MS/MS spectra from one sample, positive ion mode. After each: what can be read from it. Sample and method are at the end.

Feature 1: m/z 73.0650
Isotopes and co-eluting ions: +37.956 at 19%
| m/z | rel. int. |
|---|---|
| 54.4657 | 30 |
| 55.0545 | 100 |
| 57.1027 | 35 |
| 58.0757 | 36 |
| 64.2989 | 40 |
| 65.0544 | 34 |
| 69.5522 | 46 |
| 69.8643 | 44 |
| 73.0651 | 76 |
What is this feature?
Mass differences fit H2O to 55.0545. Composition C4H9O+; not identified further. Much of the strong signal is not assigned to this ion. RT = 339 s Collision energy 35.

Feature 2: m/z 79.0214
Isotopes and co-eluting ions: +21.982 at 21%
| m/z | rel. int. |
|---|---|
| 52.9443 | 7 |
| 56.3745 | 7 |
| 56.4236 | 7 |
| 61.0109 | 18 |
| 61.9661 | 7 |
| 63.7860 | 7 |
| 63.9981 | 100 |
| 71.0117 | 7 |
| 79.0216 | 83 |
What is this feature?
Mass differences fit H2O to 61.0109. [M+H]+ of C2H6OS; probably Dimethyl sulfoxide, C[S+](C)[O-] or a near isomer. Confidence 0.80. RT = 337 s Collision energy 35.
Ranked candidates for C2H6OS [M+H]+: Dimethyl sulfoxide, C[S+](C)[O-], p=0.47; 2-Mercaptoethanol, OCCS, p=0.13; other, p=0.40

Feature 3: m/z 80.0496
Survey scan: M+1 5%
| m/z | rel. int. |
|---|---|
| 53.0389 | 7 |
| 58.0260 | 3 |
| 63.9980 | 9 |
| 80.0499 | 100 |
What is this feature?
Mass differences fit HCN to 53.0389. Ion formula probably C5H6N+. RT = 334 s Collision energy 35.

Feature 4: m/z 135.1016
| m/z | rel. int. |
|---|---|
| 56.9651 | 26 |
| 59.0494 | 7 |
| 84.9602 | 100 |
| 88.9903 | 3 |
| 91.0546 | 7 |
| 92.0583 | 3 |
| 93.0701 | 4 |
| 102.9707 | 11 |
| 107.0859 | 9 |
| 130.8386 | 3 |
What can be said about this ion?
Ion formula probably C6H15O3+. Much of the strong signal is not assigned to this ion. The spectrum may be mixed. RT = 335 s Collision energy 35.

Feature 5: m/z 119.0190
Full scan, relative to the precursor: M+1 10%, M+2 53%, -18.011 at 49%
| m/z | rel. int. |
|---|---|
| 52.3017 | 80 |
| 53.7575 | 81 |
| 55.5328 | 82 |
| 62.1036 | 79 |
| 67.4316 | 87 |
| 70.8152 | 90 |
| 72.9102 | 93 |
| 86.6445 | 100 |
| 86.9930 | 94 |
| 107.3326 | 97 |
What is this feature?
Reads as magnesium adduct ion (MgC2H7O4+). This scan alone may not settle the call. Confidence 0.73. RT = 344 s Collision energy 35.

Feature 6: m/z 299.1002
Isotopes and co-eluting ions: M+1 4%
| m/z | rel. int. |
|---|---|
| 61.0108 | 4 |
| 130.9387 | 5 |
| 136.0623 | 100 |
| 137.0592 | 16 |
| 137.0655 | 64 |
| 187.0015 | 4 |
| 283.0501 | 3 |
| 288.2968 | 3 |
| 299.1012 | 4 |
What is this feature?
Ion C11H16N5O3S+, likely [M+H]+ of C11H15N5O3S; structure open. What was isolated is the M+1 isotope of that ion. Confidence 0.71. RT = 337 s Collision energy 35.

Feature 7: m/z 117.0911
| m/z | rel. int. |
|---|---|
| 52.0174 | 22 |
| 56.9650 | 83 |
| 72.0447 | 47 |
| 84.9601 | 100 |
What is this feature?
Ion C6H13O2+, likely [M+H]+ of C6H12O2; structure open. Much of the strong signal is not assigned to this ion. The spectrum may be mixed. RT = 344 s Collision energy 35.

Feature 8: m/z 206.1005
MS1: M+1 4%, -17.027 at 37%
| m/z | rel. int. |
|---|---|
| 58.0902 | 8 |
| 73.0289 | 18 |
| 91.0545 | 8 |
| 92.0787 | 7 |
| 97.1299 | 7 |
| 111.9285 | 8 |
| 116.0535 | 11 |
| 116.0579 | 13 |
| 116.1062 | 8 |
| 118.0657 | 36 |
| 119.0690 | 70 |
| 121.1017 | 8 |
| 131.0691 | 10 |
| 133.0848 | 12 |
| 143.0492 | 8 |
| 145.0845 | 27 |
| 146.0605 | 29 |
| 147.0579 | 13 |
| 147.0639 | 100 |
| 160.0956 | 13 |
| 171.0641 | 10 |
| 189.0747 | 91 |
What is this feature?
Mass differences fit NH3 to 189.0747, CH2O2 to 160.0956, C2H5NO2 to 131.0691. Composition C11H13N2O2+; not identified further. What was isolated is the M+1 isotope of that ion. RT = 330 s Collision energy 35.

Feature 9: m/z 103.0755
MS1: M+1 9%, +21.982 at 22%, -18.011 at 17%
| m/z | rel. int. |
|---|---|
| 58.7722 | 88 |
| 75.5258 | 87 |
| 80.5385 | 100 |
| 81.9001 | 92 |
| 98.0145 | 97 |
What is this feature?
Ion formula probably C5H11O2+. This scan alone may not settle the call. Much of the strong signal is not assigned to this ion. RT = 334 s Collision energy 35.

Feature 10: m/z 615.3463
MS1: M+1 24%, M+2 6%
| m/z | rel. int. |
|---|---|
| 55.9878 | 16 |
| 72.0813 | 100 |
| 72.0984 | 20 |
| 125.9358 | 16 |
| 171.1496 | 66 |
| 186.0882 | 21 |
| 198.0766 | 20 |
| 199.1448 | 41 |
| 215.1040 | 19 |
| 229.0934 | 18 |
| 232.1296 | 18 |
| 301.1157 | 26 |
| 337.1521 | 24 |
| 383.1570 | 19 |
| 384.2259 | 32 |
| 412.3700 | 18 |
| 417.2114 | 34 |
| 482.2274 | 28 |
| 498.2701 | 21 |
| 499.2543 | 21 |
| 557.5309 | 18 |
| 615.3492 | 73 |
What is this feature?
Low-mass fragments fit 171.1496 C9H19N2O+, 72.0813 C4H10N+. RT = 338 s Collision energy 35.

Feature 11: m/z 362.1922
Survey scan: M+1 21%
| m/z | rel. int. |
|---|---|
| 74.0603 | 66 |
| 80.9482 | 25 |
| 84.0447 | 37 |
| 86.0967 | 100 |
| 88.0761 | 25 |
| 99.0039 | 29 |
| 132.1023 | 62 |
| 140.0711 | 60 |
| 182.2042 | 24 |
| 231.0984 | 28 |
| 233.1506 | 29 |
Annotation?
Mass differences fit C5H7NO3 to 233.1506. Main product ions: 233.1506 C10H21N2O4+, 140.0711 C7H10NO2+, 132.1023 C6H14NO2+, 86.0967 C5H12N+, 84.0447 C4H6NO+, 74.0603 C3H8NO+. Ion formula probably C15H28N3O7+. Confidence 0.55. RT = 344 s Collision energy 35.
Ranked candidates for C15H27N3O7 [M+H]+: Leu-Thr-Glu, CC(C)CC(N)C(=O)NC(C(=O)NC(CCC(=O)O)C(=O)O)C(C)O, p=0.06; CC(C)CC(NC(=O)C(NC(=O)CCC(N)C(=O)O)C(C)O)C(=O)O (in silico), p=0.04; Glu-Thr-Ile, CCC(C)C(NC(=O)C(NC(=O)C(N)CCC(=O)O)C(C)O)C(=O)O, p=0.04; Thr-Glu-Leu, CC(C)CC(NC(=O)C(CCC(=O)O)NC(=O)C(N)C(C)O)C(=O)O, p=0.04; Glu-Thr-Leu, CC(C)CC(NC(=O)C(NC(=O)C(N)CCC(=O)O)C(C)O)C(=O)O, p=0.04; other, p=0.78

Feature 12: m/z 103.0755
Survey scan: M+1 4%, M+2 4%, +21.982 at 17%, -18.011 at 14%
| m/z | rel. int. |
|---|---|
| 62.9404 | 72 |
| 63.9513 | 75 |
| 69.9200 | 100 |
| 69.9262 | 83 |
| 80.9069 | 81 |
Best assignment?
Ion C5H11O2+, likely [M+H]+ of C5H10O2; structure open. Much of the strong signal is not assigned to this ion. RT = 344 s Collision energy 35.

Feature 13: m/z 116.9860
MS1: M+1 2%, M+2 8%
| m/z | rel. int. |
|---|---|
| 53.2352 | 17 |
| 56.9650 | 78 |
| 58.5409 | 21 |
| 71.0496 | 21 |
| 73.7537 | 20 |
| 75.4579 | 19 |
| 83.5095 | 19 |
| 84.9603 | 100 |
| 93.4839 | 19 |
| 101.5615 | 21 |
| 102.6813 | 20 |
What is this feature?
Reads as inorganic or metal-containing ion. Confidence 0.80. RT = 331 s Collision energy 35.

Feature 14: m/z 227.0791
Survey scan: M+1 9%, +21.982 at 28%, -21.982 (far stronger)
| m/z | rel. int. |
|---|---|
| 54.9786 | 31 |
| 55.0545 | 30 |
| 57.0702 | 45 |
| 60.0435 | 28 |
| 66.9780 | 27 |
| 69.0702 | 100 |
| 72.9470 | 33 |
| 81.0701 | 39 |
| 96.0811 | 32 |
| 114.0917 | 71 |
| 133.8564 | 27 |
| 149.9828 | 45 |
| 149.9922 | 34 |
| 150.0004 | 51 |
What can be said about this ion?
Composition C11H12N2NaO2+; not identified further. Another ion of the same compound would help confirm this. RT = 330 s Collision energy 35.

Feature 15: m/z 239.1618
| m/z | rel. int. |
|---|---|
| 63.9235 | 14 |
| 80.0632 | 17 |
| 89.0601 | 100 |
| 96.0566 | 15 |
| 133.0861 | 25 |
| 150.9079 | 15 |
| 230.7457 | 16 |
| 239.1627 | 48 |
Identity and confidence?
Low-mass fragments fit 133.0861 C6H13O3+, 89.0601 C4H9O2+. Ranked ion formulas (unconfirmed): C12H24NaO3+, score 0.08. The spectrum may be mixed. RT = 333 s Collision energy 35.

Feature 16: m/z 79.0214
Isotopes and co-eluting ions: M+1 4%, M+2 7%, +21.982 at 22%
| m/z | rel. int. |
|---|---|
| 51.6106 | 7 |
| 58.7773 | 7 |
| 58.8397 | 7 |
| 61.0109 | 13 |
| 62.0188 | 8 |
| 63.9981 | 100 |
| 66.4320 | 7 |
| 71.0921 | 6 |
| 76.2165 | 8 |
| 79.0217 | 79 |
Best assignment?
Mass differences fit H2O to 61.0109. Dimethyl sulfoxide, C[S+](C)[O-]; C2H6OS, [M+H]+. No standard was run. Confidence 0.90. RT = 344 s Collision energy 35.
Ranked candidates for C2H6OS [M+H]+: Dimethyl sulfoxide, C[S+](C)[O-], p=0.90; other, p=0.10

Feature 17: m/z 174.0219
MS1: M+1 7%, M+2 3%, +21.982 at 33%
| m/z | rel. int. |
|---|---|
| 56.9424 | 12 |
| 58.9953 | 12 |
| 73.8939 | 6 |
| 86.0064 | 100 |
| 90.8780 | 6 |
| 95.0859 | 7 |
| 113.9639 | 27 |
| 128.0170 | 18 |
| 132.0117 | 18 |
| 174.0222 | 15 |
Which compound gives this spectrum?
Mass differences fit C2H2O to 132.0117, CH2O2 to 128.0170. Assigned ions: 128.0170 C5H6NOS+, 86.0064 C3H4NS+. Ion C6H8NO3S+, likely [M+H]+ of C6H7NO3S; structure open. Confidence 0.71. RT = 343 s Collision energy 35.
Ranked candidates for C6H7NO3S [M+H]+: CC(=O)C1=NC(C(=O)O)CS1 (in silico), p=0.16; 7-oxo-4-thia-1-azabicyclo[3.2.0]heptane-2-carboxylic acid, O=C(O)C1CSC2CC(=O)N21, p=0.10; 7-oxo-3-thia-1-azabicyclo[3.2.0]heptane-2-carboxylic acid, O=C(O)C1SCC2CC(=O)N21, p=0.04; other, p=0.70

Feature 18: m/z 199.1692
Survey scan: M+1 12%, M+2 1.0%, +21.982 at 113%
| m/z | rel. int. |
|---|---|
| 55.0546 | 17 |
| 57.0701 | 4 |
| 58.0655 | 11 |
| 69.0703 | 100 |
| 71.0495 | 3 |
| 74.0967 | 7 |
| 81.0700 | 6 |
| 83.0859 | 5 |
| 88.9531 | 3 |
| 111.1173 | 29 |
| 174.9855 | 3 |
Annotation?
Assigned ions: 111.1173 C8H15+, 69.0703 C5H9+. Ion C12H23O2+, likely [M+H]+ of C12H22O2; structure open. Confidence 0.86. RT = 340 s Collision energy 35.

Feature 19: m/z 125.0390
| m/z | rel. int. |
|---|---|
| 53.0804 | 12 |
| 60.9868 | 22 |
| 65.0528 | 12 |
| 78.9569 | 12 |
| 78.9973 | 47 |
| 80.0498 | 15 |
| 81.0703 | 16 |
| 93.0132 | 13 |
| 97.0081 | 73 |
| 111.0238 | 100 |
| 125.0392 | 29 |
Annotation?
Reads as aluminium adduct ion (AlC2H10O4+). Confidence 0.86. RT = 343 s Collision energy 35.

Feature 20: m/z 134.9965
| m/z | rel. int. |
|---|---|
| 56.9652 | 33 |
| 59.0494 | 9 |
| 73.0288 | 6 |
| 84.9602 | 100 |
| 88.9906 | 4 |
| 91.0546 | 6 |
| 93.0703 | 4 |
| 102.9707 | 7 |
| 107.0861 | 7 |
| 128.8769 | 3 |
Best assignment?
Reads as calcium adduct ion (CaC2H7O4+). Confidence 0.78. The spectrum may be mixed. RT = 337 s Collision energy 35.

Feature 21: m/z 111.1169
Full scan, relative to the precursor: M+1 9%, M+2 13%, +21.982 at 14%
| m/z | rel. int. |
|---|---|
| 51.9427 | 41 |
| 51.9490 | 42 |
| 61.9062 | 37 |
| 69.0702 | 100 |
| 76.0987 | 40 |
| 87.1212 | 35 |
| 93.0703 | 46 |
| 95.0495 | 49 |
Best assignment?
Mass differences fit C3H6 to 69.0702. Composition C8H15+; not identified further. Much of the strong signal is not assigned to this ion. RT = 343 s Collision energy 35.

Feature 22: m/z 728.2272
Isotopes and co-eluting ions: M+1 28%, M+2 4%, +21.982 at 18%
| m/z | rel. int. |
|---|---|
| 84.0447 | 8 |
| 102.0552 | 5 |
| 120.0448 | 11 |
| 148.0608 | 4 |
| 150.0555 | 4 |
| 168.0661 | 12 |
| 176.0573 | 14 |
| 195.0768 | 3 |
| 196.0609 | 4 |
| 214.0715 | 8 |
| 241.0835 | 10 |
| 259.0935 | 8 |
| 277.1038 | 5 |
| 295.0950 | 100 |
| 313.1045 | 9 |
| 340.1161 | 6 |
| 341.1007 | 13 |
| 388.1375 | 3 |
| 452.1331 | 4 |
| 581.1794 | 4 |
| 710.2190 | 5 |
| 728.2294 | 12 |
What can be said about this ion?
Fragment formulas: 295.0950 C14H11N6O2+, 176.0573 C7H6N5O+. Ion C30H34N9O13+, likely [M+H]+ of C30H33N9O13; structure open. Likely class: Carboxylic acids and derivatives. Confidence 0.84. RT = 332 s Collision energy 35.
Ranked candidates for C30H33N9O13 [M+H]+: Nc1nc2ncc(CN(C=O)c3ccc(C(=O)NC(CCC(=O)NC(CCC(=O)NC(CCC(=O)O)C(=O)O)C(=O)O)C(=O)O)cc3)nc2c(=O)[nH]1, p=0.15; other, p=0.85

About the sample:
Source: Vibrio cholerae
Instrument: Thermo Fusion Orbitrap
Method: rp pos
Material: bacterial cells
Strain: N16961 background
Run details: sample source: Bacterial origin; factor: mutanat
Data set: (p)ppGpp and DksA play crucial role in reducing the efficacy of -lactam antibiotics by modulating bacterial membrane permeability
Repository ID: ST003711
